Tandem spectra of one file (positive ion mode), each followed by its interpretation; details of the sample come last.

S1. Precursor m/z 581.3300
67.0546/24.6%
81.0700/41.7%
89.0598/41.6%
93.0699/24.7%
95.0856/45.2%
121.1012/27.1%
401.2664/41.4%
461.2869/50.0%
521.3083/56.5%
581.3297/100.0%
Tentative composition C29H50NaO10+. This ion alone may not settle the call. Estimated probability 0.66. RT = 425 s.
Peaks: 581.3297 C29H50NaO10+ precursor | 521.3083 C27H46NaO8+ (loss of C2H4O2) | 461.2869 C25H42NaO6+ | 401.2664 C23H38NaO4+ | 121.1012 C9H13+ | 95.0856 C7H11+ | 93.0699 C7H9+ | 89.0598 C4H9O2+ | 81.0700 C6H9+ | 67.0546 C5H7+

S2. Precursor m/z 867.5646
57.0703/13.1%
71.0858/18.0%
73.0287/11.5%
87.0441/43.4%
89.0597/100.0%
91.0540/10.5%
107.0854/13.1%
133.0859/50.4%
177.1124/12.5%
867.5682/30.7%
[M+Na]+ of C42H84O16; a weak lead is CCCCCCCCCCCCCC(=O)OCCOCCOCCOCCOCCOCCOCCOCCOCCOCCOCCOCCOCCOCCO or something close to it. Class: Fatty Acyls. This ion alone may not settle the call. Estimated probability 0.69. RT = 432 s.
Peaks: 867.5682 C42H84NaO16+ precursor | 177.1124 C8H17O4+ | 107.0854 C8H11+ | 91.0540 C7H7+ | 89.0597 C4H9O2+ | 87.0441 C4H7O2+ | 73.0287 C3H5O2+ | 71.0858 C5H11+ | 57.0703 C4H9+

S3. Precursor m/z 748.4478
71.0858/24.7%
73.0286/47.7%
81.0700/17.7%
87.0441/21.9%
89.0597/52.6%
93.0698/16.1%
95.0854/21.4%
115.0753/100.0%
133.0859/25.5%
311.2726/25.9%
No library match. Ranked ion formulas (unconfirmed): C37H66NO14+, score 0.54. If right, neutral C37H62O14, [M+NH4]+. Assuming C37H66NO14+: fragments: 311.2726 C23H35+, 115.0753 C6H11O2+, 95.0854 C7H11+, 93.0698 C7H9+, 89.0597 C4H9O2+, 87.0441 C4H7O2+, 81.0700 C6H9+, 73.0286 C3H5O2+, 71.0858 C5H11+. RT = 434 s

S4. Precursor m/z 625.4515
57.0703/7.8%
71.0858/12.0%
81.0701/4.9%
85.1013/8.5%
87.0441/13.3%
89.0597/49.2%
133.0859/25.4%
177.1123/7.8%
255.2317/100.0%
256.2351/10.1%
[M+H]+ of C32H64O11; a weak lead is CCCCCCCCCCCCCC(=O)OCCOCCOCCOCCOCCOCCOCCOCCOCCO or something close to it. Estimated probability 0.67. RT = 438 s.
Chance of each structure for C32H64O11 [M+H]+: CCCCCCCCCCCCCC(=O)OCCOCCOCCOCCOCCOCCOCCOCCOCCO: 0.67 | other: 0.33
Peaks: 255.2317 C16H31O2+ | 177.1123 C8H17O4+ | 89.0597 C4H9O2+ | 87.0441 C4H7O2+ | 85.1013 C6H13+ | 81.0701 C6H9+ | 71.0858 C5H11+ | 57.0703 C4H9+

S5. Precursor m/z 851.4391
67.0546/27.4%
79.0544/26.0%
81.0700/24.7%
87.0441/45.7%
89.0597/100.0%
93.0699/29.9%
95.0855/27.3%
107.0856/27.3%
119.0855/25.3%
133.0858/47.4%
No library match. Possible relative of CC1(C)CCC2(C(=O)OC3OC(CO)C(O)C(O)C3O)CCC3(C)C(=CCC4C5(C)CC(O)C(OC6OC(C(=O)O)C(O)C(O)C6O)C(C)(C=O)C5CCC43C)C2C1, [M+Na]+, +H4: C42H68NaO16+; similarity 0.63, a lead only. Formula: undetermined. By mass alone: 119.0855 C9H11+, 107.0856 C8H11+, 95.0855 C7H11+, 93.0699 C7H9+, 89.0597 C4H9O2+, 87.0441 C4H7O2+, 81.0700 C6H9+, 79.0544 C6H7+, 67.0546 C5H7+. Possible markers: 89.0597 (polyethylene glycol unit). RT = 429 s

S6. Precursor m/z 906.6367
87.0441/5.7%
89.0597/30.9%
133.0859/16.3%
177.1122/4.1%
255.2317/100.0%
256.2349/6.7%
[M+NH4]+ of C44H88O17; probably CCCCCCCCCCCCCC(=O)OCCOCCOCCOCCOCCOCCOCCOCCOCCOCCOCCOCCOCCOCCOCCO or a near isomer. Class: Fatty Acyls. Estimated probability 0.76. RT = 431 s.
Chance of each structure for C44H88O17 [M+NH4]+: CCCCCCCCCCCCCC(=O)OCCOCCOCCOCCOCCOCCOCCOCCOCCOCCOCCOCCOCCOCCOCCO: 0.76 | other: 0.24
Peaks: 255.2317 C16H31O2+ | 177.1122 C8H17O4+ | 89.0597 C4H9O2+ | 87.0441 C4H7O2+

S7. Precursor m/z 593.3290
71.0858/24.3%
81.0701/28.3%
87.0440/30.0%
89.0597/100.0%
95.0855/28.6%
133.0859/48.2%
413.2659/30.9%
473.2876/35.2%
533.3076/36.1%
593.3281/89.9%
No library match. Ranked ion formulas (unconfirmed): C30H50NaO10+, score 0.22. Mass differences fit C2H4O2 to 533.3076, C6H12O6 to 413.2659. By mass alone: 95.0855 C7H11+, 89.0597 C4H9O2+, 87.0440 C4H7O2+, 81.0701 C6H9+, 71.0858 C5H11+. Possible markers: 89.0597 (polyethylene glycol unit). RT = 429 s

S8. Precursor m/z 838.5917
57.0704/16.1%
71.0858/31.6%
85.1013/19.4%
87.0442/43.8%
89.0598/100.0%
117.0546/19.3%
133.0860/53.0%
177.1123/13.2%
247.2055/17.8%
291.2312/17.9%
Tentative composition C43H84NO14+. Estimated probability 0.68. RT = 426 s.
Peaks: 291.2312 C19H31O2+ | 247.2055 C17H27O+ | 177.1123 C8H17O4+ | 117.0546 C5H9O3+ | 89.0598 C4H9O2+ | 87.0442 C4H7O2+ | 85.1013 C6H13+ | 71.0858 C5H11+ | 57.0704 C4H9+

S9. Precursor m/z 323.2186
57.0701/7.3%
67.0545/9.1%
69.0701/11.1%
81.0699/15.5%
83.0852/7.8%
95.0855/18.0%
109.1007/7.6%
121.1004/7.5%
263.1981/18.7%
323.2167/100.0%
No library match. Formula: undetermined. Mass differences fit C2H4O2 to 263.1981. By mass alone: 121.1004 C9H13+, 109.1007 C8H13+, 95.0855 C7H11+, 83.0852 C6H11+, 81.0699 C6H9+, 69.0701 C5H9+, 67.0545 C5H7+, 57.0701 C4H9+. RT = 434 s

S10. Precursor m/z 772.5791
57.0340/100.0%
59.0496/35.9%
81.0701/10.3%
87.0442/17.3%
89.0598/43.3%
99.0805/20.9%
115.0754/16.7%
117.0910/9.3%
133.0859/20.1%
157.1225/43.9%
Tentative composition C39H82NO13+. Estimated probability 0.51. RT = 424 s.
Chance of each structure for C39H78O13 [M+NH4]+: C=CCOC(C)COC(C)COC(C)COC(C)COC(C)COC(C)COC(C)COC(C)COC(C)COC(C)COC(C)COC(C)CO (in silico): 0.08 | C=CCOCC(C)OCC(C)OCC(C)OCC(C)OCC(C)OCC(C)OCC(C)OCC(C)OCC(C)OCC(C)OCC(C)OCC(C)O (in silico): 0.04 | other: 0.88
Peaks: 157.1225 C9H17O2+ | 117.0910 C6H13O2+ | 115.0754 C6H11O2+ | 99.0805 C6H11O+ | 89.0598 C4H9O2+ | 87.0442 C4H7O2+ | 81.0701 C6H9+ | 59.0496 C3H7O+ | 57.0340 C3H5O+

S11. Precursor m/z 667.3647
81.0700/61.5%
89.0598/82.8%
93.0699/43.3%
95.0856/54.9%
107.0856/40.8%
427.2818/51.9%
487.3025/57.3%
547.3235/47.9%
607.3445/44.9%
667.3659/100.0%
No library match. Ranked ion formulas (unconfirmed): C30H55N2O14+, score 0.19. Mass differences fit C2H4O2 to 607.3445, C6H12O6 to 487.3025. By mass alone: 107.0856 C8H11+, 95.0856 C7H11+, 93.0699 C7H9+, 89.0598 C4H9O2+, 81.0700 C6H9+. Possible markers: 89.0598 (polyethylene glycol unit). RT = 422 s

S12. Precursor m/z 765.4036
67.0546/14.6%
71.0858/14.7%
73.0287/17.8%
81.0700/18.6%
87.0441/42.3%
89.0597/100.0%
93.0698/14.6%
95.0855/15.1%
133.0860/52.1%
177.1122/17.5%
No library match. Formula: undetermined. By mass alone: 95.0855 C7H11+, 93.0698 C7H9+, 89.0597 C4H9O2+, 87.0441 C4H7O2+, 81.0700 C6H9+, 73.0287 C3H5O2+, 71.0858 C5H11+, 67.0546 C5H7+. Possible markers: 89.0597 (polyethylene glycol unit). RT = 428 s

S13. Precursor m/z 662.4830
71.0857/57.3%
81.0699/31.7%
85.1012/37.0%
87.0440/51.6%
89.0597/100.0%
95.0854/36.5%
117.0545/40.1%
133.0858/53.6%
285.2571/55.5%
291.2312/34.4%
Tentative composition C35H68NO10+. Estimated probability 0.69. RT = 432 s.
Peaks: 291.2312 C19H31O2+ | 285.2571 C21H33+ | 117.0545 C5H9O3+ | 95.0854 C7H11+ | 87.0440 C4H7O2+ | 85.1012 C6H13+ | 81.0699 C6H9+ | 71.0857 C5H11+

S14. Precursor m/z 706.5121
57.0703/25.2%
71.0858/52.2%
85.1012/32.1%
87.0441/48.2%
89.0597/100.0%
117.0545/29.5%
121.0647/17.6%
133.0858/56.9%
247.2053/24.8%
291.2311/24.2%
[M+NH4]+ of C37H68O11; a weak lead is CCCCCCCCCc1ccc(OCCOCCOCCOCCOCCOCCOCCOCCOCCOCCOCC)cc1 or something close to it. Estimated probability 0.52. RT = 430 s.
Chance of each structure for C37H68O11 [M+NH4]+: CCCCCCCCCc1ccc(OCCOCCOCCOCCOCCOCCOCCOCCOCCOCCOCC)cc1: 0.23 | CCCCCCCCCCCc1ccc(OCCOCCOCCOCCOCCOCCOCCOCCOCCOCCO)cc1 (in silico): 0.04 | other: 0.73
Peaks: 291.2311 C19H31O2+ | 247.2053 C17H27O+ | 121.0647 C8H9O+ | 117.0545 C5H9O3+ | 87.0441 C4H7O2+ | 85.1012 C6H13+ | 71.0858 C5H11+ | 57.0703 C4H9+

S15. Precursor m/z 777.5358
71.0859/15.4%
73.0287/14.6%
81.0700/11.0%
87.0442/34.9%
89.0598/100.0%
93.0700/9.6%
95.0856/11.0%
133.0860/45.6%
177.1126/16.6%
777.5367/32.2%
Tentative composition C39H78NaO13+. This ion alone may not settle the call. Estimated probability 0.51. RT = 423 s.
Peaks: 777.5367 C39H78NaO13+ precursor | 177.1126 C8H17O4+ | 95.0856 C7H11+ | 93.0700 C7H9+ | 89.0598 C4H9O2+ | 87.0442 C4H7O2+ | 81.0700 C6H9+ | 73.0287 C3H5O2+ | 71.0859 C5H11+

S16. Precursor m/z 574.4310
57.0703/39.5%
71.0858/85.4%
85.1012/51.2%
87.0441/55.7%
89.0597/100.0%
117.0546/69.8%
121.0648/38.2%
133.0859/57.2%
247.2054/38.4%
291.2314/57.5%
Ion C31H60NO8+, likely [M+NH4]+ of C31H56O8; structure open. Estimated probability 0.76. RT = 436 s.
Chance of each structure for C31H56O8 [M+NH4]+: CCCCCCCCCc1ccc(OCCOCCOCCOCCOCCOCCOCCOCC)cc1: 0.11 | CCCCCCCCCCCc1ccc(OCCOCCOCCOCCOCCOCCOCCO)cc1 (in silico): 0.05 | other: 0.84
Peaks: 291.2314 C19H31O2+ | 247.2054 C17H27O+ | 121.0648 C8H9O+ | 117.0546 C5H9O3+ | 87.0441 C4H7O2+ | 85.1012 C6H13+ | 71.0858 C5H11+ | 57.0703 C4H9+

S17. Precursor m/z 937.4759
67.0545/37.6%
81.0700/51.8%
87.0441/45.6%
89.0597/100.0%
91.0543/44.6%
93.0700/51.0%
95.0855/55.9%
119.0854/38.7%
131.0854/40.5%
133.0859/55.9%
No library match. Formula: undetermined. By mass alone: 131.0854 C10H11+, 119.0854 C9H11+, 95.0855 C7H11+, 93.0700 C7H9+, 91.0543 C7H7+, 89.0597 C4H9O2+, 87.0441 C4H7O2+, 81.0700 C6H9+, 67.0545 C5H7+. Possible markers: 91.0543 (benzyl or tropylium), 89.0597 (polyethylene glycol unit). RT = 434 s

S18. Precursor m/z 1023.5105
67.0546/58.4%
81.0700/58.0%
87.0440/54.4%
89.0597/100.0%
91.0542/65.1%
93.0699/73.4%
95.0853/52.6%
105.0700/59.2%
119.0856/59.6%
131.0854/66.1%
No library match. Formula: undetermined. By mass alone: 131.0854 C10H11+, 119.0856 C9H11+, 105.0700 C8H9+, 95.0853 C7H11+, 93.0699 C7H9+, 91.0542 C7H7+, 89.0597 C4H9O2+, 87.0440 C4H7O2+, 81.0700 C6H9+, 67.0546 C5H7+. Possible markers: 91.0542 (benzyl or tropylium), 89.0597 (polyethylene glycol unit). RT = 435 s

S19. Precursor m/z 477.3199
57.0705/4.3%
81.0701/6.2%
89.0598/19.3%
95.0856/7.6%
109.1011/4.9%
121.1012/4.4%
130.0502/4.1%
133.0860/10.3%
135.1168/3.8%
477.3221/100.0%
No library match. Formula: undetermined. By mass alone: 135.1168 C10H15+, 130.0502 C5H8NO3+, 121.1012 C9H13+, 109.1011 C8H13+, 95.0856 C7H11+, 89.0598 C4H9O2+, 81.0701 C6H9+, 57.0705 C4H9+. Possible markers: 89.0598 (polyethylene glycol unit). RT = 424 s

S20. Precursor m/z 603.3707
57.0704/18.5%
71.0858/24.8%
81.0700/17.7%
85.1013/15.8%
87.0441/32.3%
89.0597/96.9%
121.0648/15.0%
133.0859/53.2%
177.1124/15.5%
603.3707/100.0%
Ion C29H56NaO11+, likely [M+Na]+ of C29H56O11; structure open. This ion alone may not settle the call. Estimated probability 0.74. RT = 428 s.
Peaks: 603.3707 C29H56NaO11+ precursor | 177.1124 C8H17O4+ | 121.0648 C8H9O+ | 89.0597 C4H9O2+ | 87.0441 C4H7O2+ | 85.1013 C6H13+ | 81.0700 C6H9+ | 71.0858 C5H11+ | 57.0704 C4H9+

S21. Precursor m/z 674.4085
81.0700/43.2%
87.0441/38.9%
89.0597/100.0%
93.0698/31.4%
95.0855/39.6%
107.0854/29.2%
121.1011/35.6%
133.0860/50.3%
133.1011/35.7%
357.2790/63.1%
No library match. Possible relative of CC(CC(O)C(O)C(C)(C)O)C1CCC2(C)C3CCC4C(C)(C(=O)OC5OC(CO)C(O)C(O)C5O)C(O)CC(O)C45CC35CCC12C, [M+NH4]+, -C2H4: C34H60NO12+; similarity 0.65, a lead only. Ranked ion formulas (unconfirmed): C34H60NO12+, score 0.21. By mass alone: 121.1011 C9H13+, 107.0854 C8H11+, 95.0855 C7H11+, 93.0698 C7H9+, 89.0597 C4H9O2+, 87.0441 C4H7O2+, 81.0700 C6H9+. Possible markers: 89.0597 (polyethylene glycol unit). RT = 436 s

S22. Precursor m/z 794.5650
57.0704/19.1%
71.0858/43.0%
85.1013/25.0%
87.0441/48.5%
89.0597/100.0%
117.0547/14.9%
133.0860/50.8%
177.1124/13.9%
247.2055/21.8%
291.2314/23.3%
Tentative composition C41H80NO13+. Estimated probability 0.55. RT = 426 s.
Peaks: 291.2314 C19H31O2+ | 247.2055 C17H27O+ | 177.1124 C8H17O4+ | 117.0547 C5H9O3+ | 89.0597 C4H9O2+ | 87.0441 C4H7O2+ | 85.1013 C6H13+ | 71.0858 C5H11+ | 57.0704 C4H9+

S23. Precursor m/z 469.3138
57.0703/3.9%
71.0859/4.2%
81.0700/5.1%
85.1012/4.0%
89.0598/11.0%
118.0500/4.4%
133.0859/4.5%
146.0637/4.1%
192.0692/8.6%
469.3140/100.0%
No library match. Formula: undetermined. By mass alone: 118.0500 C4H8NO3+, 89.0598 C4H9O2+, 85.1012 C6H13+, 81.0700 C6H9+, 71.0859 C5H11+, 57.0703 C4H9+. Possible markers: 89.0598 (polyethylene glycol unit). RT = 425 s

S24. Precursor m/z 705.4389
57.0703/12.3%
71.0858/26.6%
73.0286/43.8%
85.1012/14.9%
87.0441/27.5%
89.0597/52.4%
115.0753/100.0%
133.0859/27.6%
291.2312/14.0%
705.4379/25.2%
Tentative composition C34H66NaO13+. Estimated probability 0.81. RT = 436 s.
Chance of each structure for C34H66O13 [M+Na]+: CCCCCCCCCCCCCC(=O)OCCOCCOCCOCCOCCOCCOCCOCCOCCOCC(=O)O (in silico): 0.09 | CCCCCCCCCCCC(=O)OCCOCCOCCOCCOCCOCCOCCOCCOCCOCCOC(C)=O: 0.05 | CCCCCCCCCC(=O)OCCOCCOCCOCCOCCOCCOCCOCCOCCOCCOC(=O)CCC: 0.03 | other: 0.83
Peaks: 705.4379 C34H66NaO13+ precursor | 291.2312 C19H31O2+ | 115.0753 C6H11O2+ | 89.0597 C4H9O2+ | 87.0441 C4H7O2+ | 85.1012 C6H13+ | 73.0286 C3H5O2+ | 71.0858 C5H11+ | 57.0703 C4H9+

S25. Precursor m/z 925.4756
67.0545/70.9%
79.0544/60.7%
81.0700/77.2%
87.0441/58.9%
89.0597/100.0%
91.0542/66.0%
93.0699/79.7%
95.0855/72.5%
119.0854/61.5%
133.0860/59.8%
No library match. Formula: undetermined. By mass alone: 119.0854 C9H11+, 95.0855 C7H11+, 93.0699 C7H9+, 91.0542 C7H7+, 89.0597 C4H9O2+, 87.0441 C4H7O2+, 81.0700 C6H9+, 79.0544 C6H7+, 67.0545 C5H7+. Possible markers: 91.0542 (benzyl or tropylium), 89.0597 (polyethylene glycol unit). RT = 433 s

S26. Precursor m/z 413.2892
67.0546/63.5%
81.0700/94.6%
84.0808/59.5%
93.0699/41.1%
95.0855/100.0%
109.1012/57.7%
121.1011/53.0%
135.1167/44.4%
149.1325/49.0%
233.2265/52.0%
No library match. Formula: undetermined. Mass differences fit C6H12O6 to 233.2265. By mass alone: 149.1325 C11H17+, 135.1167 C10H15+, 121.1011 C9H13+, 109.1012 C8H13+, 95.0855 C7H11+, 93.0699 C7H9+, 84.0808 C5H10N+, 81.0700 C6H9+, 67.0546 C5H7+. Possible markers: 84.0808 (lysine or pipecolate immonium). RT = 435 s

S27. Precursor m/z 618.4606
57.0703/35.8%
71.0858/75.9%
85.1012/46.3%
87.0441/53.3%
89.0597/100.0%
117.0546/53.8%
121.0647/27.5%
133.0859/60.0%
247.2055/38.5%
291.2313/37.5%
Tentative composition C33H64NO9+. Estimated probability 0.60. RT = 434 s.
Peaks: 291.2313 C19H31O2+ | 247.2055 C17H27O+ | 121.0647 C8H9O+ | 117.0546 C5H9O3+ | 87.0441 C4H7O2+ | 85.1012 C6H13+ | 71.0858 C5H11+ | 57.0703 C4H9+

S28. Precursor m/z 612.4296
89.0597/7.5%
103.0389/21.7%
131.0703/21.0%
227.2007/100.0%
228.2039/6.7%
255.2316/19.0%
Tentative composition C30H62NO11+. A better scan would help confirm this. Estimated probability 0.66. RT = 439 s.
Chance of each structure for C30H58O11 [M+NH4]+: CCCCCCCCCCCC(=O)OCCOCCOCCOCCOCCOCCOCCOCCOC(C)=O: 0.40 | CCCCCCCCCCCC(=O)OCCOCCOCCOCCOCCOCCOCCOCCC(=O)OC: 0.03 | other: 0.57
Peaks: 255.2316 C16H31O2+ | 227.2007 C14H27O2+ | 131.0703 C6H11O3+ | 103.0389 C4H7O3+ | 89.0597 C4H9O2+

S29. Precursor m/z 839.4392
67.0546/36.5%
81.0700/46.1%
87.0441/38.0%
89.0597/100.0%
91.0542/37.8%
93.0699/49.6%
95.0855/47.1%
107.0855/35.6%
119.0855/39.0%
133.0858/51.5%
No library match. Formula: undetermined. By mass alone: 119.0855 C9H11+, 107.0855 C8H11+, 95.0855 C7H11+, 93.0699 C7H9+, 91.0542 C7H7+, 89.0597 C4H9O2+, 87.0441 C4H7O2+, 81.0700 C6H9+, 67.0546 C5H7+. Possible markers: 91.0542 (benzyl or tropylium), 89.0597 (polyethylene glycol unit). RT = 430 s

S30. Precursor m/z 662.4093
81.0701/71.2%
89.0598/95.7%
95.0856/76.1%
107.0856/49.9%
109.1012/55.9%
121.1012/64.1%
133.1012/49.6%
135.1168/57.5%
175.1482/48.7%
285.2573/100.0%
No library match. Ranked ion formulas (unconfirmed): C33H60NO12+, score 0.44. By mass alone: 135.1168 C10H15+, 121.1012 C9H13+, 109.1012 C8H13+, 107.0856 C8H11+, 95.0856 C7H11+, 89.0598 C4H9O2+, 81.0701 C6H9+. Possible markers: 89.0598 (polyethylene glycol unit). RT = 423 s

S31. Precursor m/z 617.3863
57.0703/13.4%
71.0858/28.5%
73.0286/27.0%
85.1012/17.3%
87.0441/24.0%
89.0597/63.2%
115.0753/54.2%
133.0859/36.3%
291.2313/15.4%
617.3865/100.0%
Ion C30H58NaO11+, likely [M+Na]+ of C30H58O11; structure open. Estimated probability 0.83. RT = 438 s.
Chance of each structure for C30H58O11 [M+Na]+: CCCCCCCCCCCCCC(=O)OCCOCCOCCOCCOCCOCCOCCOCC(=O)O (in silico): 0.15 | CCCCCCCCCCC=COCCOCCOCCOCCOCCOCCOCCOCCOCC(=O)O (in silico): 0.03 | other: 0.82
Peaks: 617.3865 C30H58NaO11+ precursor | 291.2313 C19H31O2+ | 115.0753 C6H11O2+ | 89.0597 C4H9O2+ | 87.0441 C4H7O2+ | 85.1012 C6H13+ | 73.0286 C3H5O2+ | 71.0858 C5H11+ | 57.0703 C4H9+

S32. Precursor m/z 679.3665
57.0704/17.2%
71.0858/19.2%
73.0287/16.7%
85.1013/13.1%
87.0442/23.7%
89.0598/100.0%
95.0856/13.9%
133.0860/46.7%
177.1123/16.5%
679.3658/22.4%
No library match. Ranked ion formulas (unconfirmed): C29H60O15P+, score 0.12. By mass alone: 95.0856 C7H11+, 89.0598 C4H9O2+, 87.0442 C4H7O2+, 85.1013 C6H13+, 73.0287 C3H5O2+, 71.0858 C5H11+, 57.0704 C4H9+. Possible markers: 89.0598 (polyethylene glycol unit). RT = 425 s

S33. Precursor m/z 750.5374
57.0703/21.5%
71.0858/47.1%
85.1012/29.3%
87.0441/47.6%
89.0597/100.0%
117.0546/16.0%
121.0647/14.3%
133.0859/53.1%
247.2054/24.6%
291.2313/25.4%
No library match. Ranked ion formulas (unconfirmed): C39H76NO12+, score 0.30. By mass alone: 117.0546 C5H9O3+, 89.0597 C4H9O2+, 87.0441 C4H7O2+, 85.1012 C6H13+, 71.0858 C5H11+, 57.0703 C4H9+. Possible markers: 89.0597 (polyethylene glycol unit). RT = 428 s

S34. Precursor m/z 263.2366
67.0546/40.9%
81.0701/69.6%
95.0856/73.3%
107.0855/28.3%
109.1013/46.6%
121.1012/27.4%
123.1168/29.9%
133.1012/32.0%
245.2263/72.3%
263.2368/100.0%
Composition C18H31O+; not identified further. Class: Fatty Acyls. Estimated probability 1.00. RT = 422 s.
Peaks: 263.2368 C18H31O+ precursor | 245.2263 C18H29+ (loss of H2O) | 123.1168 C9H15+ | 121.1012 C9H13+ | 109.1013 C8H13+ | 107.0855 C8H11+ | 95.0856 C7H11+ | 81.0701 C6H9+ | 67.0546 C5H7+

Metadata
Organism: Homo sapiens
Instrument: Q Exactive
Study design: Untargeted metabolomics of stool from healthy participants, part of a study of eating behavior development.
Sample: method: C18 RP-UHPLC, Q Exactive, positive mode; material: stool; extract: ethanol-water (9:1); clinical group: healthy
Study: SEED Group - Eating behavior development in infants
Keywords: Metabolomics
